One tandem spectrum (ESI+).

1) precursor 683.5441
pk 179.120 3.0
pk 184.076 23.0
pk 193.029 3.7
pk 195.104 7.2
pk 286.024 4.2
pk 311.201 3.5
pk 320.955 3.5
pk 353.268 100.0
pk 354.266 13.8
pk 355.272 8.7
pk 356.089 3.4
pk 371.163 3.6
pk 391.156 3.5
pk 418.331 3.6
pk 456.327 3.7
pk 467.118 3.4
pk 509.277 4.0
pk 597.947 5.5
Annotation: Ion formula probably C38H76NaO8+. Another ion of the same compound would help confirm this. Estimated probability 0.70. Eluted at 9.3 min.

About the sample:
Source: Homo sapiens
MS platform: maXis 4G
Preparation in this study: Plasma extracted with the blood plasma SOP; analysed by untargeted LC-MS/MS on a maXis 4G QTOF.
Run details: clinical group: liver cirrhosis; material: blood plasma
Title: Nobel twin study blood plasma
Repository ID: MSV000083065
